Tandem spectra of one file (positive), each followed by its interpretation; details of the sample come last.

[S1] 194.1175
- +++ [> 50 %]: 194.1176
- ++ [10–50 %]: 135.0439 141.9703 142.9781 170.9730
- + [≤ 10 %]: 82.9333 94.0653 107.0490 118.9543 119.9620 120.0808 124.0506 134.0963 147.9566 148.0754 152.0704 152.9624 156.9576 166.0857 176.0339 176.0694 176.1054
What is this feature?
Ion formula C11H16NO2+; adduct and structure open. A better scan would help confirm this. Retention 1.4 min.

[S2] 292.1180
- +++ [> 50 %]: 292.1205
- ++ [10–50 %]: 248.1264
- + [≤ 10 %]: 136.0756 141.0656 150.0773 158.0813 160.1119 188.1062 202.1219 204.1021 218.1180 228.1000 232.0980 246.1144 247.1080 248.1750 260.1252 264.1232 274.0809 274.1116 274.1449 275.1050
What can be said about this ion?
Neutral losses: CO to 264.1232, C2H2O3 to 218.1180. By mass alone: 160.1119 C11H14N+, 158.0813 C7H12NO3+, 150.0773 C6H8N5+, 141.0656 C6H9N2O2+, 136.0756 C8H10NO+. Often a marker: 136.0756 (tyrosine immonium); isomers are possible. Retention 1.4 min.

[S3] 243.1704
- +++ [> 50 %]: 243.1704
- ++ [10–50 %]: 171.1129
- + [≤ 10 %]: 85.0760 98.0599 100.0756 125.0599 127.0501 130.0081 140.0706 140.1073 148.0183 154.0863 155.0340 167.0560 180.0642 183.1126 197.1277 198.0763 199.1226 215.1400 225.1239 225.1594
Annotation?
Ion formula probably C12H23N2O3+. Retention 1.4 min.
Peak formulas, by exact mass: 85.0760: C4H9N2+; 98.0599: C5H8NO+; 100.0756: C5H10NO+; 125.0599: C7H9O2+; 127.0501: C5H7N2O2+; 140.0706: C7H10NO2+; 140.1073: C8H14NO+; 154.0863: C8H12NO2+ (loss of C4H11NO); 171.1129: C8H15N2O2+ (loss of C4H8O); 183.1126: C9H15N2O2+ (loss of C3H8O); 197.1277: C10H17N2O2+ (loss of C2H6O); 225.1594: C12H21N2O2+ (loss of H2O); 243.1704: precursor

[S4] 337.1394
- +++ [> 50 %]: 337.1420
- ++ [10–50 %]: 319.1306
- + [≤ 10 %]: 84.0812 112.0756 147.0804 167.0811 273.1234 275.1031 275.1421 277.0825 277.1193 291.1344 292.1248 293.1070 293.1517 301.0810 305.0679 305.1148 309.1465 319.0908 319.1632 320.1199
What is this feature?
Neutral losses: CH2O2 to 291.1344, C2H4O2 to 277.1193, CH2O2 + H2O to 273.1234. By mass alone: 167.0811 C8H11N2O2+, 112.0756 C6H10NO+, 84.0812 C5H10N+. Retention 1.5 min.

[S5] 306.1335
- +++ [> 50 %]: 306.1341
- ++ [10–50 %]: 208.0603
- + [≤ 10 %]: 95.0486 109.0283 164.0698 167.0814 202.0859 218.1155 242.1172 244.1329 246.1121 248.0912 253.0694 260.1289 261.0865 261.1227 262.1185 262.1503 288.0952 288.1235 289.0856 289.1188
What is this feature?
C16H20NO5+; most likely C16H19NO5 as [M+H]+. No structure assigned. Retention 1.5 min.
Peak formulas, by exact mass: 95.0486: C6H7O+; 109.0283: C6H5O2+; 164.0698: C9H10NO2+; 202.0859: C12H12NO2+; 208.0603: C10H10NO4+ (loss of C6H10O); 242.1172: C15H16NO2+ (loss of CH2O2 + H2O); 244.1329: C15H18NO2+ (loss of CH2O3); 246.1121: C14H16NO3+ (loss of C2H4O2); 248.0912: C13H14NO4+ (loss of C3H6O); 260.1289: C15H18NO3+ (loss of CH2O2); 288.1235: C16H18NO4+ (loss of H2O); 306.1341: precursor
Candidates for C16H19NO5 [M+H]+, with the chance of each: CCCCC1(O)CC(=O)OCc2c1cc1n(c2=O)CCC1=O (17%); other (83%)

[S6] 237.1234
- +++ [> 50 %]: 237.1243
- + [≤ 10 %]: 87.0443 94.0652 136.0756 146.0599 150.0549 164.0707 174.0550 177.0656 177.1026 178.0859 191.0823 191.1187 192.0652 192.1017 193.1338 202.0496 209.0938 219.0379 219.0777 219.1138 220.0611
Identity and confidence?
Ion formula C12H17N2O3+; adduct and structure open. Retention 1.5 min.
Peak formulas, by exact mass: 87.0443: C4H7O2+; 94.0652: C6H8N+; 136.0756: C8H10NO+; 146.0599: C9H8NO+ (loss of C3H9NO2); 150.0549: C8H8NO2+ (loss of C4H9NO); 164.0707: C9H10NO2+ (loss of C3H7NO); 174.0550: C10H8NO2+ (loss of C2H9NO); 177.0656: C9H9N2O2+ (loss of C3H8O); 177.1026: C10H13N2O+ (loss of C2H4O2); 178.0859: C10H12NO2+ (loss of C2H5NO); 191.0823: C10H11N2O2+ (loss of C2H6O); 191.1187: C11H15N2O+ (loss of CH2O2); 192.0652: C10H10NO3+ (loss of C2H7N); 192.1017: C11H14NO2+ (loss of CH3NO); 193.1338: C11H17N2O+ (loss of CO2); 237.1243: precursor

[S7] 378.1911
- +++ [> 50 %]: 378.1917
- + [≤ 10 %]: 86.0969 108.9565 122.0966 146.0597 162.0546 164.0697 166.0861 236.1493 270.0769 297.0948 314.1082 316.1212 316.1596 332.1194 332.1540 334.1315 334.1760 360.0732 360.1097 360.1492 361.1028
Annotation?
Ion formula probably C20H28NO6+. A better scan would help confirm this. Retention 1.5 min.

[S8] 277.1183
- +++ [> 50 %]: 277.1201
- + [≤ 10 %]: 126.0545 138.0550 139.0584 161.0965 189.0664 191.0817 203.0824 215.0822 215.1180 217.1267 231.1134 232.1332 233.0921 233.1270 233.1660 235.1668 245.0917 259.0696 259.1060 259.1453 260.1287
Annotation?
Neutral losses: CH4O to 245.0917, CH2O2 to 231.1134. By mass alone: 138.0550 C7H8NO2+, 126.0545 C6H8NO2+. Retention 1.6 min.

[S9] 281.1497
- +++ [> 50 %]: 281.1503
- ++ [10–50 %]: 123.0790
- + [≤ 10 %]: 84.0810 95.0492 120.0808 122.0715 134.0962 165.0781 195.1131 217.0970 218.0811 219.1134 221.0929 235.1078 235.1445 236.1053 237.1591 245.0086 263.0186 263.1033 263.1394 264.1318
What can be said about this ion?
C14H21N2O4+; most likely C14H20N2O4 as [M+H]+. No structure assigned. Retention 1.7 min.
Peak formulas, by exact mass: 84.0810: C5H10N+; 95.0492: C6H7O+; 120.0808: C8H10N+; 134.0962: C9H12N+; 195.1131: C10H15N2O2+ (loss of C4H6O2); 217.0970: C12H13N2O2+ (loss of C2H8O2); 218.0811: C12H12NO3+ (loss of C2H9NO); 219.1134: C12H15N2O2+ (loss of C2H6O2); 221.0929: C11H13N2O3+ (loss of C3H8O); 235.1078: C12H15N2O3+ (loss of C2H6O); 235.1445: C13H19N2O2+ (loss of CH2O2); 236.1053: C13H16O4+•; 237.1591: C13H21N2O2+ (loss of CO2); 263.1394: C14H19N2O3+ (loss of H2O); 281.1503: precursor
Candidates for C14H20N2O4 [M+H]+, with the chance of each: CNC(Cc1ccccc1)C(=O)NC(C(=O)O)C(C)O (13%); 2-[[4-(dimethylamino)phenyl]methylamino]pentanedioic acid, CN(C)c1ccc(CNC(CCC(=O)O)C(=O)O)cc1 (6%); other (81%)

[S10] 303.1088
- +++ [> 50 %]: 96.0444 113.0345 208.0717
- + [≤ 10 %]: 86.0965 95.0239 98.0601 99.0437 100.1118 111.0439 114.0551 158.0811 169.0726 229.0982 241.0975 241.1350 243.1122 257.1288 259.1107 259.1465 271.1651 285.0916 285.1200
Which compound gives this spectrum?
Ranked ion formulas (unconfirmed): C14H15N4O4+, score 0.61. If right, neutral C14H14N4O4, [M+H]+. Assuming C14H15N4O4+: assigned ions: 208.0717 C9H10N3O3+, 113.0345 C4H5N2O2+, 96.0444 C5H6NO+. Retention 1.7 min.

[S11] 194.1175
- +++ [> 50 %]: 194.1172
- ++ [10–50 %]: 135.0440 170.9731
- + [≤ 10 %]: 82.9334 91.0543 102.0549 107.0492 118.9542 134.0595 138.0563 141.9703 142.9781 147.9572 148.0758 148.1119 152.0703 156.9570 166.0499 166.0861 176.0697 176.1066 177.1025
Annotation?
C11H16NO2+; most likely C11H15NO2 as [M+H]+. No structure assigned. Retention 1.8 min.
Peak formulas, by exact mass: 91.0543: C7H7+; 107.0492: C7H7O+ (loss of C4H9NO); 135.0440: C8H7O2+ (loss of C3H9N); 148.0758: C9H10NO+ (loss of C2H6O); 148.1119: C10H14N+ (loss of CH2O2); 152.0703: C8H10NO2+ (loss of C3H6); 166.0861: C9H12NO2+ (loss of C2H4); 176.1066: C11H14NO+ (loss of H2O); 194.1172: precursor

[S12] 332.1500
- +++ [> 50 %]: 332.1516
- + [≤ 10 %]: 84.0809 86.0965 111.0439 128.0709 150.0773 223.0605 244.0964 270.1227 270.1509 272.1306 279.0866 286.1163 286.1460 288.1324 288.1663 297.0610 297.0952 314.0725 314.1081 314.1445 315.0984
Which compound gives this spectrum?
By mass alone: 150.0773 C6H8N5+, 128.0709 C6H10NO2+, 111.0439 C6H7O2+, 86.0965 C5H12N+, 84.0809 C5H10N+. Often a marker: 86.0965 (leucine or isoleucine immonium), 84.0809 (lysine or pipecolate immonium); isomers are possible. Retention 1.9 min.

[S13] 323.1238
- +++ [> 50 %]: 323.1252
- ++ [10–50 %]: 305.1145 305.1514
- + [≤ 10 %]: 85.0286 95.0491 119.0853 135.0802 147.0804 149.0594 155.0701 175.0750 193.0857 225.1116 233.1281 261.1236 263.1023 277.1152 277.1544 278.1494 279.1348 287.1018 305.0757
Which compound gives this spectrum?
C15H19N2O6+; most likely C15H18N2O6 as [M+H]+. No structure assigned. Retention 2.0 min.
Peak formulas, by exact mass: 85.0286: C4H5O2+; 95.0491: C6H7O+; 119.0853: C9H11+; 135.0802: C9H11O+; 147.0804: C10H11O+; 149.0594: C9H9O2+; 155.0701: C8H11O3+; 175.0750: C11H11O2+; 193.0857: C11H13O3+; 225.1116: C12H17O4+ (loss of C3H2N2O2); 233.1281: C13H17N2O2+ (loss of C2H2O4); 261.1236: C14H17N2O3+ (loss of CH2O3); 263.1023: C13H15N2O4+ (loss of C2H4O2); 279.1348: C14H19N2O4+ (loss of CO2); 287.1018: C15H15N2O4+ (loss of 2 H2O); 323.1252: precursor

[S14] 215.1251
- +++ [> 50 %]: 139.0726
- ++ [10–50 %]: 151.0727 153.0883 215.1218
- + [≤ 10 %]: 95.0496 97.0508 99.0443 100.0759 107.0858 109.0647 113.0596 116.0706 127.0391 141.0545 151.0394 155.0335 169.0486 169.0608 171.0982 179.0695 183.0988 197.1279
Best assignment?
[M+H]+ of C7H14N6O2; a weak lead is 2-N,4-N-bis(methoxymethyl)-1,3,5-triazine-2,4,6-triamine, COCNc1nc(N)nc(NCOC)n1 or something close to it. Retention 2.0 min.
Peak formulas, by exact mass: 183.0988: C6H11N6O+ (loss of CH4O)
Candidates for C7H14N6O2 [M+H]+, with the chance of each: 2-N,2-N-bis(methoxymethyl)-1,3,5-triazine-2,4,6-triamine, COCN(COC)c1nc(N)nc(N)n1 (30%); 2-N,4-N-bis(methoxymethyl)-1,3,5-triazine-2,4,6-triamine, COCNc1nc(N)nc(NCOC)n1 (30%); other (40%)

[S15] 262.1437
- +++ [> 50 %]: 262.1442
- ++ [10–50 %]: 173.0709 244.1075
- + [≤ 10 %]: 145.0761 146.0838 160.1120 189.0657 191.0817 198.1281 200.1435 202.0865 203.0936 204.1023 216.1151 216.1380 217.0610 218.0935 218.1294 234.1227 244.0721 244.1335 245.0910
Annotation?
Ion formula probably C15H20NO3+. Retention 2.0 min.

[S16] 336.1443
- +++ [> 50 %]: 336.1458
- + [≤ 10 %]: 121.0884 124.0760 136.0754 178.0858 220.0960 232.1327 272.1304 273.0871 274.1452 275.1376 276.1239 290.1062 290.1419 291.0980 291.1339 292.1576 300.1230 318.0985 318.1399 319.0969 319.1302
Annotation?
Ion formula probably C17H22NO6+. This spectrum alone may not be enough to confirm it. Retention 2.0 min.

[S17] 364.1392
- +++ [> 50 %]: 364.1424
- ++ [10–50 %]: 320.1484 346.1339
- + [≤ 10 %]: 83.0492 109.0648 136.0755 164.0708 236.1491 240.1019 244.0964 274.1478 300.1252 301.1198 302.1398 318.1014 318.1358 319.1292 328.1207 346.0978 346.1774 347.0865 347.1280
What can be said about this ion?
Neutral losses: CO2 to 320.1484. By mass alone: 136.0755 C8H10NO+, 109.0648 C7H9O+, 83.0492 C5H7O+. Often a marker: 136.0755 (tyrosine immonium); isomers are possible. Retention 2.0 min.

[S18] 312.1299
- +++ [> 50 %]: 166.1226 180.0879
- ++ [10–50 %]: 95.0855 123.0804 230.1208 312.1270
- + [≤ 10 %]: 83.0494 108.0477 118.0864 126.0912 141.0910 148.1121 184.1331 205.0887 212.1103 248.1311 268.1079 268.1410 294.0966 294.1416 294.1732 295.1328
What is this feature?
Neutral losses: C5H8O4 to 180.0879. By mass alone: 166.1226 C10H16NO+, 126.0912 C7H12NO+, 123.0804 C8H11O+, 95.0855 C7H11+. Ranked ion formulas (unconfirmed): C12H26NO4S2+, score 0.17. Retention 2.1 min.

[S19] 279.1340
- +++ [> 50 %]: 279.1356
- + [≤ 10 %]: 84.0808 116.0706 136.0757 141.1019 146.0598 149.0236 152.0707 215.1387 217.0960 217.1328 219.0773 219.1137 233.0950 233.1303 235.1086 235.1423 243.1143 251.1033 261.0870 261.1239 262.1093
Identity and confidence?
Neutral losses: H2O to 261.1239, C2H4 to 251.1033, C2H4O2 to 219.1137. Ranked ion formulas (unconfirmed): C14H19N2O4+, score 0.95. If right, neutral C14H18N2O4, [M+H]+. Assuming C14H19N2O4+: peaks explained: 261.1239 C14H17N2O3+, 251.1033 C12H15N2O4+, 235.1086 C12H15N2O3+, 219.1137 C12H15N2O2+, 219.0773 C11H11N2O3+, 217.1328 C13H17N2O+, 152.0707 C8H10NO2+, 149.0236 C8H5O3+, 146.0598 C9H8NO+, 141.1019 C7H13N2O+, 136.0757 C8H10NO+, 116.0706 C5H10NO2+, 84.0808 C5H10N+. Retention 2.1 min.

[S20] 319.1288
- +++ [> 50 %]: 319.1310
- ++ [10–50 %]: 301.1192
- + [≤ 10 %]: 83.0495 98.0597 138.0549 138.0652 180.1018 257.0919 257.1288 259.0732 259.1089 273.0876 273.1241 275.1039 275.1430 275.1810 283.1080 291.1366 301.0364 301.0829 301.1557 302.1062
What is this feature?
Neutral losses: H2O to 301.1192, CH2O2 to 273.1241, C2H6O to 273.0876. By mass alone: 138.0549 C7H8NO2+, 98.0597 C5H8NO+, 83.0495 C5H7O+. Retention 2.2 min.

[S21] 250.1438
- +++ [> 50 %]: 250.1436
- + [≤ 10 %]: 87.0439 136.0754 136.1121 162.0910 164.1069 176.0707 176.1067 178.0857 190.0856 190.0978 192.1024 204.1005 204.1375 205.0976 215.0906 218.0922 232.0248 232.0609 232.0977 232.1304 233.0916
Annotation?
Ion formula C14H20NO3+; adduct and structure open. Retention 2.2 min.
Peak formulas, by exact mass: 87.0439: C4H7O2+; 136.0754: C8H10NO+; 136.1121: C9H14N+; 162.0910: C10H12NO+ (loss of C4H8O2); 164.1069: C10H14NO+ (loss of C4H6O2); 176.0707: C10H10NO2+ (loss of C4H10O); 176.1067: C11H14NO+ (loss of C3H6O2); 178.0857: C10H12NO2+ (loss of C4H8O); 190.0856: C11H12NO2+ (loss of C3H8O); 190.0978: C12H14O2+•; 192.1024: C11H14NO2+ (loss of C3H6O); 204.1375: C13H18NO+ (loss of CH2O2); 250.1436: precursor

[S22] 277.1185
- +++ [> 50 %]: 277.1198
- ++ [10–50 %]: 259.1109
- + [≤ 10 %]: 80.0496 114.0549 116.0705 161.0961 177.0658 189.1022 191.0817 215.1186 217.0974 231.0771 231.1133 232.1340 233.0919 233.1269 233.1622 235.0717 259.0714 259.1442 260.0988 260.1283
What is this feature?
Ion formula C14H17N2O4+; adduct and structure open. A better scan would help confirm this. Retention 2.2 min.

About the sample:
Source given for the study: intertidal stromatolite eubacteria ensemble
Acquired on: Q Exactive
Preparation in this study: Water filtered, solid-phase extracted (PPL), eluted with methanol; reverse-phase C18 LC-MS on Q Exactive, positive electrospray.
Material: pool water (dissolved organic matter)
Extract: methanol (100%)
Site: S5
Method: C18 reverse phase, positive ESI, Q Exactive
Setting: stromatolite barrage pool
Title: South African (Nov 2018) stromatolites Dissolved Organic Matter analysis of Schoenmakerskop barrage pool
